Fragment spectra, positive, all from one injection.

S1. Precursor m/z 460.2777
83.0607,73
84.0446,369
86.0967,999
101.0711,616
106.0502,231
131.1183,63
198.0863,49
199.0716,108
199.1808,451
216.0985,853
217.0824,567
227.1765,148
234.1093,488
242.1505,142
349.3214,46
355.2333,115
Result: Tentative composition C20H38N5O7+. This ion alone may not settle the call. (p = 0.61). Retention time: 84 s.
Assigned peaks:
83.0607 C4H7N2+
84.0446 C4H6NO+
86.0967 C5H12N+
101.0711 C4H9N2O+
106.0502 C3H8NO3+
131.1183 C6H15N2O+
199.0716 C8H11N2O4+
199.1808 C11H23N2O+
216.0985 C8H14N3O4+
217.0824 C8H13N2O5+
227.1765 C12H23N2O2+
234.1093 C8H16N3O5+
242.1505 C11H20N3O3+

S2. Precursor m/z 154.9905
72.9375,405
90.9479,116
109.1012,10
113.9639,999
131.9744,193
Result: Reads as inorganic or metal-containing ion. (p = 0.80). Retention time: 88 s.

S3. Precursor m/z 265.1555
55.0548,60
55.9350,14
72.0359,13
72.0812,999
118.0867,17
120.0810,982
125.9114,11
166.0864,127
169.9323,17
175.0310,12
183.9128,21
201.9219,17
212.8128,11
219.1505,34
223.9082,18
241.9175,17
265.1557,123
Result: [M+H]+ of C14H20N2O3; probably Valylphenylalanine, CC(C)C(N)C(=O)NC(Cc1ccccc1)C(=O)O or a near isomer. Class: Carboxylic acids and derivatives. (p = 0.75). Retention time: 93 s.
Assigned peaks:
55.0548 C4H7+
72.0812 C4H10N+
120.0810 C8H10N+
166.0864 C9H12NO2+
265.1557 C14H21N2O3+ precursor
Ranked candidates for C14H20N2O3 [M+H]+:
Valylphenylalanine, CC(C)C(N)C(=O)NC(Cc1ccccc1)C(=O)O: 75%
not listed: 25%

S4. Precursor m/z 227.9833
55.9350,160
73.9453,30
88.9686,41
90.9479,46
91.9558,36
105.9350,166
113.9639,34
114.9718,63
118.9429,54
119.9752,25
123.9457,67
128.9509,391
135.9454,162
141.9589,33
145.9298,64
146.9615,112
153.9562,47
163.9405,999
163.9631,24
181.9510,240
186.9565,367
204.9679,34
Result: Reads as inorganic or metal-containing ion. (p = 0.80). Retention time: 99 s.

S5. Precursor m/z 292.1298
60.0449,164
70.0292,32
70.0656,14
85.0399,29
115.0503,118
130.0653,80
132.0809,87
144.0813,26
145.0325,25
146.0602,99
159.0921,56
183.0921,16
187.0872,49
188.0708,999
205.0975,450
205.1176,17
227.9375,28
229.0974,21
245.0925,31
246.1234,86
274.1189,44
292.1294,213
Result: [M+H]+ of C14H17N3O4; probably NC(CO)C(=O)NC(Cc1c[nH]c2ccccc12)C(=O)O or a near isomer. Class: Carboxylic acids and derivatives. (p = 0.74). Retention time: 108 s.
Assigned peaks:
60.0449 C2H6NO+
115.0503 C4H7N2O2+
130.0653 C9H8N+
132.0809 C9H10N+
146.0602 C9H8NO+
159.0921 C10H11N2+
187.0872 C11H11N2O+
188.0708 C11H10NO2+
205.0975 C11H13N2O2+
246.1234 C13H16N3O2+
274.1189 C14H16N3O3+
292.1294 C14H18N3O4+ precursor
Ranked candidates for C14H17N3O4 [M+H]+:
NC(CO)C(=O)NC(Cc1c[nH]c2ccccc12)C(=O)O: 74%
not listed: 26%

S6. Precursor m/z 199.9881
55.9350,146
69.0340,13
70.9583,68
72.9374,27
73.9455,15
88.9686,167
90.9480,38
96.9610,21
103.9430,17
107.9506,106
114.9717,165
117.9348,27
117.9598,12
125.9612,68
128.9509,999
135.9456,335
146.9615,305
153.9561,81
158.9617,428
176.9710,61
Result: Reads as inorganic or metal-containing ion. (p = 0.80). Retention time: 111 s.

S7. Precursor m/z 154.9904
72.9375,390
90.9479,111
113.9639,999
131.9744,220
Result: Reads as inorganic or metal-containing ion. (p = 0.80). Retention time: 119 s.

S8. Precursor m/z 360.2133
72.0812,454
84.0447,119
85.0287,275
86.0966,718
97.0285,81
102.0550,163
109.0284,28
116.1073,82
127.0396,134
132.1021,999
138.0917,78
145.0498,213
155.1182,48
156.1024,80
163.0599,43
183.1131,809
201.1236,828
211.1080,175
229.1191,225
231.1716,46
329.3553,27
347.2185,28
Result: [M+H]+ of C16H29N3O6; a weak lead is Glu-Val-Leu, CC(C)CC(NC(=O)C(NC(=O)C(N)CCC(=O)O)C(C)C)C(=O)O or something close to it. (p = 0.52). Retention time: 125 s.
Assigned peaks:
72.0812 C4H10N+
84.0447 C4H6NO+
85.0287 C4H5O2+
86.0966 C5H12N+
97.0285 C5H5O2+
102.0550 C4H8NO2+
116.1073 C6H14NO+
127.0396 C6H7O3+
132.1021 C6H14NO2+
138.0917 C8H12NO+
145.0498 C6H9O4+
155.1182 C8H15N2O+
156.1024 C8H14NO2+
163.0599 C6H11O5+
183.1131 C9H15N2O2+
201.1236 C9H17N2O3+
211.1080 C10H15N2O3+
229.1191 C10H17N2O4+
231.1716 C11H23N2O3+
Ranked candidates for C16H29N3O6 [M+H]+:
Glu-Val-Leu, CC(C)CC(NC(=O)C(NC(=O)C(N)CCC(=O)O)C(C)C)C(=O)O: 36%
Glu-Val-Ile, CCC(C)C(NC(=O)C(NC(=O)C(N)CCC(=O)O)C(C)C)C(=O)O: 5%
not listed: 59%

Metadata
Acquired on: Q Exactive
Extract: methanol-water 1:1
Method: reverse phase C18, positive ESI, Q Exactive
Material: Burger
Dataset: Burger ingredients common human diet
